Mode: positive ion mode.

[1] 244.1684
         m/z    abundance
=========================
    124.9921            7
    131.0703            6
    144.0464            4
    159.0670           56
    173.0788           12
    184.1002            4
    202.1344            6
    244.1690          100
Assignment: Ion C16H22NO+, likely [M+H]+ of C16H21NO; structure open. A better scan would help confirm this. (p = 0.85). RT 5.1 min.
Fragment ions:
  159.0670 = C10H9NO+•
  202.1344 = C14H18O+•
  244.1690 = C16H22NO+ precursor
Chance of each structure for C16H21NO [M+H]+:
  0.40 HHQ, CCCCCCCc1cc(=O)c2ccccc2[nH]1
  0.03 2-(5-methylhexyl)-1H-quinolin-4-one, CC(C)CCCCc1cc(=O)c2ccccc2[nH]1
  0.57 none of these

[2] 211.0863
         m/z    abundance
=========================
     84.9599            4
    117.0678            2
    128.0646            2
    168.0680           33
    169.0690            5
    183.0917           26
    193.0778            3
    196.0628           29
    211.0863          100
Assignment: [M+H]+ of C13H10N2O; best candidate, uncertain: Pyocyanin, C[n+]1c2ccccc2nc2c([O-])cccc21. Class: Diazanaphthalenes. (p = 0.61). RT 2.3 min.
Fragment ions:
  168.0680 = C11H8N2+•
  183.0917 = C12H11N2+ loss of CO
  196.0628 = C12H8N2O+•
  211.0863 = C13H11N2O+ precursor
Chance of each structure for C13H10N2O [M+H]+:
  0.61 Pyocyanin, C[n+]1c2ccccc2nc2c([O-])cccc21
  0.39 none of these

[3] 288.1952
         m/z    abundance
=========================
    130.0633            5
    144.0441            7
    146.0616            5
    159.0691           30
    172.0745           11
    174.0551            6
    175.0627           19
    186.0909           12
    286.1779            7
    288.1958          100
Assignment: The ion is C18H26NO2+. Class: Quinolines and derivatives. (p = 1.00). RT 6.3 min.
Fragment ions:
  144.0441 = C9H6NO+ loss of C9H20O
  172.0745 = C11H10NO+ loss of C7H16O
  174.0551 = C10H8NO2+ loss of C8H18
  175.0627 = C10H9NO2+•
  186.0909 = C12H12NO+ loss of C6H14O
  288.1958 = C18H26NO2+ precursor

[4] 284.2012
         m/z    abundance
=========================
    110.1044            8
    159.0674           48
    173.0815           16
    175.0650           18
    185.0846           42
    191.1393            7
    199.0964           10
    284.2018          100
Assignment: Best ion formula, uncertain: C19H26NO+. RT 6.6 min.

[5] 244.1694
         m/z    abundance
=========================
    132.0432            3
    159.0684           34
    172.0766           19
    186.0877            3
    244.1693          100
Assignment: Ion C16H22NO+, likely [M+H]+ of C16H21NO; structure open. Class: Quinolines and derivatives. A better scan would help confirm this. (p = 0.90). RT 5.1 min.
Fragment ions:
  132.0432 = C8H6NO+ loss of C8H16
  159.0684 = C10H9NO+•
  244.1693 = C16H22NO+ precursor
Chance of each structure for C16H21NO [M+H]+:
  0.44 HHQ, CCCCCCCc1cc(=O)c2ccccc2[nH]1
  0.03 2-(5-methylhexyl)-1H-quinolin-4-one, CC(C)CCCCc1cc(=O)c2ccccc2[nH]1
  0.53 none of these

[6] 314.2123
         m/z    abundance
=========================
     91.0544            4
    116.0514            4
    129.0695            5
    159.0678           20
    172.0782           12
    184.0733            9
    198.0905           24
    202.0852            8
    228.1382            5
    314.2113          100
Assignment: Fragments with one fitting formula: 129.0695 C10H9+, 91.0544 C7H7+. Commonly read as 91.0544 (benzyl or tropylium), though other structures fit. RT 6.7 min.

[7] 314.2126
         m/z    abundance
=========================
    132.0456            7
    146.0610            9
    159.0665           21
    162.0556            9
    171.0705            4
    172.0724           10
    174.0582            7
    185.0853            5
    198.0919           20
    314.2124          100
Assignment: Best ion formula, uncertain: C20H28NO2+. A better scan would help confirm this. RT 6.8 min.

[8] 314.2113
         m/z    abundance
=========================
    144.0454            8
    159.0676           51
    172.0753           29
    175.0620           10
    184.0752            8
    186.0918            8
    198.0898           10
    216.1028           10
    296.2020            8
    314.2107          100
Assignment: Ion C20H28NO2+, likely [M+H]+ of C20H27NO2; structure open. Class: Quinolines and derivatives. (p = 0.89). RT 6.4 min.
Fragment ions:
  159.0676 = C10H9NO+•
  172.0753 = C11H10NO+ loss of C9H18O
  175.0620 = C10H9NO2+•
  184.0752 = C12H10NO+ loss of C8H18O
  186.0918 = C12H12NO+ loss of C8H16O
  314.2107 = C20H28NO2+ precursor
Chance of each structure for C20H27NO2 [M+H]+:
  0.44 2-((Z)-undec-4'-enyl)-4-hydroxyquinoline N-oxide, CCCCCCC=CCCCc1cc(O)c2ccccc2[n+]1[O-]
  0.56 none of these

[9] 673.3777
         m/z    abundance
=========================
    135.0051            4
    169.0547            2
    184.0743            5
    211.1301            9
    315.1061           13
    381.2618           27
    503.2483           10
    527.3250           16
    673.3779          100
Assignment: [M+Na]+ of C32H58O13; a weak lead is Rha-Rha-C10-C10, CCCCCCCC(CC(=O)O)OC(=O)CC(CCCCCCC)OC1OC(C)C(O)C(O)C1OC1OC(C)C(O)C(O)C1O or something close to it. Class: Fatty Acyls. (p = 0.64). RT 6.7 min.
Fragment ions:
  135.0051 = C5H4NaO3+
  211.1301 = C10H20NaO3+
  315.1061 = C14H19O8+
  503.2483 = C24H39O11+ loss of C8H19NaO2
  673.3779 = C32H58NaO13+ precursor
Chance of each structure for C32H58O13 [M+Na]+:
  0.64 Rha-Rha-C10-C10, CCCCCCCC(CC(=O)O)OC(=O)CC(CCCCCCC)OC1OC(C)C(O)C(O)C1OC1OC(C)C(O)C(O)C1O
  0.06 CCCCCCCC(CC(=O)O)OC(=O)CC(CCCCCCC)OC1OC(C)C(O)C(OC2OC(C)C(O)C(O)C2O)C1O
  0.05 CCCCCCCC(CC(=O)O)OC(=O)CC(CCCCCCC)OC1(OC2OC(C)C(O)C(O)C2O)COC(C)C(O)C1O
  0.04 CCCCCC(C)C(CC(=O)O)OC(=O)CC(OC1OC(C)C(O)C(O)C1OC1OC(C)C(O)C(O)C1O)C(C)CCCCC
  0.21 none of these

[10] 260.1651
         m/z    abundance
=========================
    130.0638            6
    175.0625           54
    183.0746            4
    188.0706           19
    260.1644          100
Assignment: [M+H]+ of C16H21NO2; best candidate, uncertain: 2-heptyl-3-hydroxy-4(1H)-Quinolone, CCCCCCCc1nc2ccccc2c(O)c1O. Class: Quinolines and derivatives. (p = 0.65). RT 6.8 min.
Fragment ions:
  175.0625 = C10H9NO2+•
  188.0706 = C11H10NO2+ loss of C5H12
  260.1644 = C16H22NO2+ precursor
Chance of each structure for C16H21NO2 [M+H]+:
  0.65 2-heptyl-3-hydroxy-4(1H)-Quinolone, CCCCCCCc1nc2ccccc2c(O)c1O
  0.35 none of these

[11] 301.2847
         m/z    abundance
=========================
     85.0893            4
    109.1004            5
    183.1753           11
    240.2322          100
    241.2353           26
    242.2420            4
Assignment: [M+H]+ of C17H36N2O2; probably lauramidopropyl dimethylamine oxide, CCCCCCCCCCCC(=O)NCCC[N+](C)(C)[O-] or a near isomer. Class: Fatty Acyls. (p = 0.76). RT 5.1 min.
Fragment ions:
  109.1004 = C8H13+ loss of C9H24N2O2
  240.2322 = C15H30NO+ loss of C2H7NO
Chance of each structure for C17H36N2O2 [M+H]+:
  0.76 lauramidopropyl dimethylamine oxide, CCCCCCCCCCCC(=O)NCCC[N+](C)(C)[O-]
  0.24 none of these

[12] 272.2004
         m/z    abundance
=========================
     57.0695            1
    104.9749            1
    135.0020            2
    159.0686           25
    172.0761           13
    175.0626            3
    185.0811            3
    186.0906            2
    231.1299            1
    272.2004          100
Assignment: The ion is C18H26NO+. A better scan would help confirm this. RT 6.3 min.

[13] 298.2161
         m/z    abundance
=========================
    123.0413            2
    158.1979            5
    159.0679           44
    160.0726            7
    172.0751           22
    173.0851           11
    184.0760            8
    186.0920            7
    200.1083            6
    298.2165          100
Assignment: Ion C20H28NO+, likely [M+H]+ of C20H27NO; structure open. Class: Quinolines and derivatives. A better scan would help confirm this. (p = 0.92). RT 6.6 min.
Fragment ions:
  159.0679 = C10H9NO+•
  172.0751 = C11H10NO+ loss of C9H18
  184.0760 = C12H10NO+ loss of C8H18
  298.2165 = C20H28NO+ precursor
Chance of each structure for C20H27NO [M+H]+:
  0.21 2-undec-3-enyl-1H-quinolin-4-one, CCCCCCCC=CCCc1cc(=O)c2ccccc2[nH]1
  0.03 1-ethyl-2-[(E)-non-1-enyl]quinolin-4-one, CCCCCCCC=Cc1cc(=O)c2ccccc2n1CC
  0.76 none of these

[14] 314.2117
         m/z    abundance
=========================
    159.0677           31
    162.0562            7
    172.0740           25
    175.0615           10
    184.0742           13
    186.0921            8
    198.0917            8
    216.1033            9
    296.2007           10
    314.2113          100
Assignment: Losses from the precursor: H2O to 296.2007. RT 6.5 min.

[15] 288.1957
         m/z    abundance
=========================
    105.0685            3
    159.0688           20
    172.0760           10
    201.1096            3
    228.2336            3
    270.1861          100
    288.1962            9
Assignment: The ion is C18H26NO2+. A better scan would help confirm this. RT 5.1 min.

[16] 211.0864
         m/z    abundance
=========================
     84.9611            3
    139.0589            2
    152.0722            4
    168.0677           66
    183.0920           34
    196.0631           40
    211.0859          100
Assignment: [M+H]+ of C13H10N2O; best candidate, uncertain: Pyocyanin, C[n+]1c2ccccc2nc2c([O-])cccc21. Class: Diazanaphthalenes. (p = 0.61). RT 2.4 min.
Fragment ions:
  168.0677 = C11H8N2+•
  183.0920 = C12H11N2+ loss of CO
  196.0631 = C12H8N2O+•
  211.0859 = C13H11N2O+ precursor
Chance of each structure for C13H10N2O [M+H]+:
  0.61 Pyocyanin, C[n+]1c2ccccc2nc2c([O-])cccc21
  0.39 none of these

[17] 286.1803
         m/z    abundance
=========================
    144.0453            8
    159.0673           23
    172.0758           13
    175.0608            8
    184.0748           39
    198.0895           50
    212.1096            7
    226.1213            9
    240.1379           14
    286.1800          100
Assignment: Losses from the precursor: C2H6O to 240.1379. RT 5.8 min.

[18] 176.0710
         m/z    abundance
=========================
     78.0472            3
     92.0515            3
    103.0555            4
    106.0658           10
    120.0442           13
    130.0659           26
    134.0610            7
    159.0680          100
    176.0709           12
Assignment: Best ion formula, uncertain: C10H10NO2+. The call may need more than this one scan. (p = 0.64). RT 2.7 min.
Fragment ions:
  106.0658 = C7H8N+ loss of C3H2O2
  120.0442 = C7H6NO+ loss of C3H4O
  130.0659 = C9H8N+ loss of CH2O2
  159.0680 = C10H9NO+•
  176.0709 = C10H10NO2+ precursor
Chance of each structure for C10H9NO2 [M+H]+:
  0.10 Cc1cc(O)c2ccccc2[n+]1[O-] (in silico)
  0.90 none of these

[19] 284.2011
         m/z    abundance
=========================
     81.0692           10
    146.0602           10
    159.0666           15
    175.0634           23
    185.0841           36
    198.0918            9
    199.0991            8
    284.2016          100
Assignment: Best ion formula, uncertain: C19H26NO+. (p = 0.66). RT 6.5 min.
Fragment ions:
  81.0692 = C6H9+
  146.0602 = C9H8NO+ loss of C10H18
  159.0666 = C10H9NO+•
  185.0841 = C12H11NO+•
  198.0918 = C13H12NO+ loss of C6H14
  199.0991 = C13H13NO+•
  284.2016 = C19H26NO+ precursor
Chance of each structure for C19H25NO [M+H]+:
  0.22 3-methyl-2-[(E)-non-2-enyl]-1H-quinolin-4-one, CCCCCCC=CCc1[nH]c2ccccc2c(=O)c1C
  0.07 4-(6-octyl-3-pyridinyl)phenol, CCCCCCCCc1ccc(-c2ccc(O)cc2)cn1
  0.05 N-heptyl-4-phenoxyaniline, CCCCCCCNc1ccc(Oc2ccccc2)cc1
  0.03 5-heptyl-2-(4-methoxyphenyl)pyridine, CCCCCCCc1ccc(-c2ccc(OC)cc2)nc1
  0.63 none of these

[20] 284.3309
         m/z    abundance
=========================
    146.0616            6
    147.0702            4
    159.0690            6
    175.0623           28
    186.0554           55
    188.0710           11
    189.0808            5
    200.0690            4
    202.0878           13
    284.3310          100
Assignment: Best ion formula, uncertain: C19H42N+. Much of the strong signal is not assigned to this ion. RT 6.7 min.

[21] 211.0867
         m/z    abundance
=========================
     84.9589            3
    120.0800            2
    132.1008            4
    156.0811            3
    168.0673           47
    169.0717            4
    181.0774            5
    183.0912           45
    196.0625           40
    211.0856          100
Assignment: [M+H]+ of C13H10N2O; best candidate, uncertain: Pyocyanin, C[n+]1c2ccccc2nc2c([O-])cccc21. (p = 0.61). RT 2.3 min.
Fragment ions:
  156.0811 = C11H10N+ loss of C2HNO
  168.0673 = C11H8N2+•
  183.0912 = C12H11N2+ loss of CO
  196.0625 = C12H8N2O+•
  211.0856 = C13H11N2O+ precursor
Chance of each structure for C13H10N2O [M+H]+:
  0.61 Pyocyanin, C[n+]1c2ccccc2nc2c([O-])cccc21
  0.39 none of these

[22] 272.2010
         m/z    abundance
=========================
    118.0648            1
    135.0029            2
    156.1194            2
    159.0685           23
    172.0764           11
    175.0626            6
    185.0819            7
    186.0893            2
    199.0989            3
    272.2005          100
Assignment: The ion is C18H26NO+. A better scan would help confirm this. RT 6.4 min.

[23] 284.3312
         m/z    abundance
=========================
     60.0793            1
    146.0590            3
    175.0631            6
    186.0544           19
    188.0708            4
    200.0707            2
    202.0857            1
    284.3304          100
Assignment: Best ion formula, uncertain: C19H42N+. RT 6.7 min.

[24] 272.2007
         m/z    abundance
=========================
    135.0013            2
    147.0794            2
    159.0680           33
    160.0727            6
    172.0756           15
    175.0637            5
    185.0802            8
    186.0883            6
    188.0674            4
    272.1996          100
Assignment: Ion C18H26NO+, likely [M+H]+ of C18H25NO; structure open. A better scan would help confirm this. (p = 0.80). RT 6.3 min.
Fragment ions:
  147.0794 = C10H11O+ loss of C8H15N
  159.0680 = C10H9NO+•
  172.0756 = C11H10NO+ loss of C7H16
  272.1996 = C18H26NO+ precursor
Chance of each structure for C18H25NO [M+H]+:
  0.21 2-Nonylquinolin-4(1h)-One, CCCCCCCCCc1cc(=O)c2ccccc2[nH]1
  0.79 none of these

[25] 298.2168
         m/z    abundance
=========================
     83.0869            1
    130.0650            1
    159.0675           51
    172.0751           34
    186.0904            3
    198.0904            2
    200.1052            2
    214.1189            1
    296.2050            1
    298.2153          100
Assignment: [M+H]+ of C20H27NO; a weak lead is CCCCCCCCC=CCc1cc(=O)c2ccccc2[nH]1 or something close to it. Class: Quinolines and derivatives. (p = 0.51). RT 6.4 min.
Fragment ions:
  159.0675 = C10H9NO+•
  172.0751 = C11H10NO+ loss of C9H18
  186.0904 = C12H12NO+ loss of C8H16
  298.2153 = C20H28NO+ precursor
Chance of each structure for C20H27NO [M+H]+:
  0.51 CCCCCCCCC=CCc1cc(=O)c2ccccc2[nH]1
  0.06 2-[(E)-dec-1-enyl]-1-methylquinolin-4-one, CCCCCCCCC=Cc1cc(=O)c2ccccc2n1C
  0.04 2-octyl-1-prop-1-enylquinolin-4-one, CC=Cn1c(CCCCCCCC)cc(=O)c2ccccc21
  0.39 none of these

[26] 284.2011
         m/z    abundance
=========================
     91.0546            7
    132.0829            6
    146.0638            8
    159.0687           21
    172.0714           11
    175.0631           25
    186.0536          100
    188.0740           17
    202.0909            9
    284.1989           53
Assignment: Best ion formula, uncertain: C19H26NO+. A better scan would help confirm this. Much of the strong signal is not assigned to this ion. RT 6.6 min.

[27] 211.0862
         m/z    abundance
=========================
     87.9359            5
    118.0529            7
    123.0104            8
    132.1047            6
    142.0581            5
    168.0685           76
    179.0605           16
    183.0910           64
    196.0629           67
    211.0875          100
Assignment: [M+H]+ of C13H10N2O; best candidate, uncertain: Pyocyanin, C[n+]1c2ccccc2nc2c([O-])cccc21. Class: Diazanaphthalenes. (p = 0.60). RT 2.6 min.
Fragment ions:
  168.0685 = C11H8N2+•
  179.0605 = C12H7N2+ loss of CH4O
  183.0910 = C12H11N2+ loss of CO
  196.0629 = C12H8N2O+•
  211.0875 = C13H11N2O+ precursor
Chance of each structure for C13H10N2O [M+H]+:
  0.60 Pyocyanin, C[n+]1c2ccccc2nc2c([O-])cccc21
  0.40 none of these

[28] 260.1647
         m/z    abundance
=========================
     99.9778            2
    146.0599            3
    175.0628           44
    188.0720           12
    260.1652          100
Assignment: [M+H]+ of C16H21NO2; best candidate, uncertain: 2-heptyl-3-hydroxy-4(1H)-Quinolone, CCCCCCCc1nc2ccccc2c(O)c1O. Class: Quinolines and derivatives. (p = 0.69). RT 6.8 min.
Fragment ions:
  146.0599 = C9H8NO+ loss of C7H14O
  175.0628 = C10H9NO2+•
  260.1652 = C16H22NO2+ precursor
Chance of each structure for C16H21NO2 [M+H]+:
  0.69 2-heptyl-3-hydroxy-4(1H)-Quinolone, CCCCCCCc1nc2ccccc2c(O)c1O
  0.31 none of these

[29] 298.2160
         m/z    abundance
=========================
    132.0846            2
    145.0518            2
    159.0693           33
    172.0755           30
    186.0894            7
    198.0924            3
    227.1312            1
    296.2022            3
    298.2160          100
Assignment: The ion is C20H28NO+. A better scan would help confirm this. RT 6.6 min.

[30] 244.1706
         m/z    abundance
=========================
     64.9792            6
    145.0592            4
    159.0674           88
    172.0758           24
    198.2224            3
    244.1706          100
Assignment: Best ion formula, uncertain: C16H22NO+. A better scan would help confirm this. (p = 0.53). RT 5.5 min.
Fragment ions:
  159.0674 = C10H9NO+•
  172.0758 = C11H10NO+ loss of C5H12
  244.1706 = C16H22NO+ precursor
Chance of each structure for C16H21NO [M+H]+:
  0.22 HHQ, CCCCCCCc1cc(=O)c2ccccc2[nH]1
  0.78 none of these

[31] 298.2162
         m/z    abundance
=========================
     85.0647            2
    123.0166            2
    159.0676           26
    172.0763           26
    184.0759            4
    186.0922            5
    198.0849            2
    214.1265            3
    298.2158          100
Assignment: Ion C20H28NO+, likely [M+H]+ of C20H27NO; structure open. Class: Quinolines and derivatives. A better scan would help confirm this. (p = 0.89). RT 6.4 min.
Fragment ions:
  85.0647 = C5H9O+
  159.0676 = C10H9NO+•
  172.0763 = C11H10NO+ loss of C9H18
  184.0759 = C12H10NO+ loss of C8H18
  298.2158 = C20H28NO+ precursor
Chance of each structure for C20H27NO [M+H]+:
  0.17 2-[(Z)-undec-4-enyl]-1H-quinolin-4-one, CCCCCCC=CCCCc1cc(=O)c2ccccc2[nH]1
  0.83 none of these

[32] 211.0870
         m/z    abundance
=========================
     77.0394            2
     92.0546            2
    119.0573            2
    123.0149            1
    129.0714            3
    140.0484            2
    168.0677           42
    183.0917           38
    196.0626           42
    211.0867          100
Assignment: [M+H]+ of C13H10N2O; best candidate, uncertain: Pyocyanin, C[n+]1c2ccccc2nc2c([O-])cccc21. (p = 0.61). RT 2.3 min.
Fragment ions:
  77.0394 = C6H5+ loss of C7H6N2O
  140.0484 = C10H6N+ loss of C3H5NO
  168.0677 = C11H8N2+•
  183.0917 = C12H11N2+ loss of CO
  196.0626 = C12H8N2O+•
  211.0867 = C13H11N2O+ precursor
Chance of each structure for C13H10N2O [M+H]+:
  0.61 Pyocyanin, C[n+]1c2ccccc2nc2c([O-])cccc21
  0.39 none of these

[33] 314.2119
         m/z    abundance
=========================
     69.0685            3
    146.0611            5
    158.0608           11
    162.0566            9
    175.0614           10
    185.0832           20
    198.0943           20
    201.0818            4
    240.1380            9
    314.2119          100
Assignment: Best ion formula, uncertain: C20H28NO2+. RT 6.8 min.

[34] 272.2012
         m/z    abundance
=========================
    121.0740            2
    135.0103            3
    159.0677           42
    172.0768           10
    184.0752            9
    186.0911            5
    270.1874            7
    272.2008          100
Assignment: Ion C18H26NO+, likely [M+H]+ of C18H25NO; structure open. Class: Quinolines and derivatives. A better scan would help confirm this. (p = 0.83). RT 6.4 min.
Fragment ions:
  159.0677 = C10H9NO+•
  186.0911 = C12H12NO+ loss of C6H14
  272.2008 = C18H26NO+ precursor
Chance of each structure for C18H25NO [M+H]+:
  0.28 2-Nonylquinolin-4(1h)-One, CCCCCCCCCc1cc(=O)c2ccccc2[nH]1
  0.72 none of these

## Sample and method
Organism: Pseudomonas aeruginosa
MS platform: impact HD
Strain: PA14
Medium: dialyzed mucin SCFM2 artificial sputum medium
Time: 48 h
Material: culture in artificial sputum medium
Project: Pseudomonas aeruginosa Strains in dBSM SCFM2
Keywords: strains
